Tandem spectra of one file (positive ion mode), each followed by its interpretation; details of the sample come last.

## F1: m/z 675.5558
>25%	283.2636 [C18H35O2+],357.2787 [C24H37O2+],358.2817,365.1360
5-25%	149.1319 [C11H17+],337.1060,339.2686 [C24H35O+],375.2887 [C24H39O3+],673.4782
<5%	121.1021,163.1468,175.1503,195.1392,215.1811,243.2105,265.2545,275.1992,284.2643,299.2555,359.2893,366.1423,376.2895
-> Ion formula probably C42H75O6+. RT = 533 s.
Ranked candidates for C42H74O6 [M+H]+: CCCCCCC(O)CCCCCCCCCCC(=O)OC1CCC2(C)C(CCC3C2CC(O)C2(C)C(C(C)CCC(=O)O)CCC32)C1 (in silico): 0.07; CCCCCCC(O)CCCCCCCCCCC(=O)OC1CCC2(C)C(C1)CC(O)C1C2CCC2(C)C(C(C)CCC(=O)O)CCC12 (in silico): 0.04; none of these: 0.89

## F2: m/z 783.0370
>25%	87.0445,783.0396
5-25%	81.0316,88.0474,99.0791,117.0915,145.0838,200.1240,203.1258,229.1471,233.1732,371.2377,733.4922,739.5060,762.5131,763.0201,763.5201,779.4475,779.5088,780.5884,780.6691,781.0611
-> Small ions: 117.0915 C6H13O2+, 87.0445 C4H7O2+. RT = 533 s

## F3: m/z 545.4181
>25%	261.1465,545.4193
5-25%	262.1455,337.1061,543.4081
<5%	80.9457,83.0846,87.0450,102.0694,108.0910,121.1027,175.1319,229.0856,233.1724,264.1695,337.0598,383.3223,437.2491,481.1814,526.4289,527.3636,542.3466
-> Ion formula probably C34H57O5+. This scan alone may not settle the call. RT = 534 s

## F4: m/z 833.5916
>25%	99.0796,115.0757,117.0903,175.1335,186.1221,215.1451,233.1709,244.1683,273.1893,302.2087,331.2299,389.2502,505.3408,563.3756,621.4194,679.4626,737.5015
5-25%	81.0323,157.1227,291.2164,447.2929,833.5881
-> Small ions: 157.1227 C9H17O2+, 115.0757 C6H11O2+. RT = 535 s

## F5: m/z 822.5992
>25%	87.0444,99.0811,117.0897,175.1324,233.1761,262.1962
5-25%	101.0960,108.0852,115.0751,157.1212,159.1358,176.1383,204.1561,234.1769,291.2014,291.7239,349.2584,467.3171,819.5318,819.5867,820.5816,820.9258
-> Small ions: 99.0811 C6H11O+, 87.0444 C4H7O2+. RT = 537 s

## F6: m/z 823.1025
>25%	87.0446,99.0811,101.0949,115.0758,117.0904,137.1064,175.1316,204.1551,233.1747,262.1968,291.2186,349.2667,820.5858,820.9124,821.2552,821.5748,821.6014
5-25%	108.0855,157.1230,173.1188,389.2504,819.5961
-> Small ions: 137.1064 C8H13N2+, 115.0758 C6H11O2+, 99.0811 C6H11O+, 87.0446 C4H7O2+. RT = 538 s

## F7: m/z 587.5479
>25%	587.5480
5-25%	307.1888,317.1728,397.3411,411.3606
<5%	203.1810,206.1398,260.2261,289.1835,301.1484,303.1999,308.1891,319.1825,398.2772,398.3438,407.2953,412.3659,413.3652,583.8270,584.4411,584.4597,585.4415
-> Ion formula C36H72N2NaO2+; adduct and structure open. This ion alone may not settle the call. RT = 538 s

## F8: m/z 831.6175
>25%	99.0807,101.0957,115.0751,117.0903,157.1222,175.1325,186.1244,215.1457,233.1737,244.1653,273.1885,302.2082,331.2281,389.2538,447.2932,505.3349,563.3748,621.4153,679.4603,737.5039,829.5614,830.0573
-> Small ions: 157.1222 C9H17O2+, 99.0807 C6H11O+. RT = 538 s

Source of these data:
Species: Homo sapiens
Instrument: maXis
Study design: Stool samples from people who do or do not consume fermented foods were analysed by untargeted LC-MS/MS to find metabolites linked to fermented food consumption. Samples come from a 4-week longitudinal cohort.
Sample metadata: material: feces
Dataset: Danone fermentation study
